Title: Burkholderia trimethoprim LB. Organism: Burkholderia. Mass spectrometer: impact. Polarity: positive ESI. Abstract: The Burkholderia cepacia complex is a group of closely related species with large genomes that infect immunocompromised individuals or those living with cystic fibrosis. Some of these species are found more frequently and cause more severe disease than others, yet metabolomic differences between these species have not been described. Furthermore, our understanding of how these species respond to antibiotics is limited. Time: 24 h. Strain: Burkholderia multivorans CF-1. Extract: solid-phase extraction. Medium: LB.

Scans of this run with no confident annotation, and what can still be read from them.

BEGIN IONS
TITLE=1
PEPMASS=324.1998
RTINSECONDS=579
108.992 3
136.987 3
146.097 2 C10H12N+
165.020 1
174.092 2 C11H12NO+
178.032 1 C9H8NOS+
179.040 1
180.048 6 C9H10NOS+
181.055 5 C9H11NOS+•
182.062 2
183.029 2
188.107 1 C12H14NO+
194.064 26 C10H12NOS+
195.071 14 C10H13NOS+•
196.077 2
199.066 3 C9H13NO2S+•
206.064 2
207.071 1
208.079 7 C11H14NOS+
209.086 3
212.074 7 C10H14NO2S+
213.082 9 C10H15NO2S+•
214.085 1
220.080 5
221.086 3
221.155 1 C14H21O2+
222.096 3 C12H16NOS+
224.075 1 C11H14NO2S+
226.091 2 C11H16NO2S+ loss of C7H14
238.090 5 C12H16NO2S+ loss of C6H14
239.098 4 C12H17NO2S+•
305.176 5
306.189 21 C18H28NOS+ loss of H2O
307.192 4
308.194 2
324.199 100 precursor
END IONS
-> Tentative composition C18H30NO2S+.

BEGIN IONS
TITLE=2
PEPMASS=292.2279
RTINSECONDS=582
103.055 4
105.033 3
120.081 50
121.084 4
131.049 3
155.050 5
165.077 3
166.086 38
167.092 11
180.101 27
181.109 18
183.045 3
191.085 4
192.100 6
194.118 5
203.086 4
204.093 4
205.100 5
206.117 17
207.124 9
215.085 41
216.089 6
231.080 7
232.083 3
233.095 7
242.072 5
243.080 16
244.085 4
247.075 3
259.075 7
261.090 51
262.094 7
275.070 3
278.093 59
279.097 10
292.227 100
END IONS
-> Composition C18H30NO2+; not identified further.

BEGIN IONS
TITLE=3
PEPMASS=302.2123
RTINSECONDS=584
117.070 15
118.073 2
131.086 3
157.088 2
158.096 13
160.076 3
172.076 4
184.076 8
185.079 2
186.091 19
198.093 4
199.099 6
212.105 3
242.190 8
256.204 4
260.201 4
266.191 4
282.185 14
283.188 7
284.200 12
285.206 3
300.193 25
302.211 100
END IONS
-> Neutral losses: 2 H2O to 266.191, C2H2O to 260.201, C2H4O2 to 242.190. Small ions: 160.076 C10H10NO+, 158.096 C11H12N+, 131.086 C10H11+, 117.070 C9H9+.
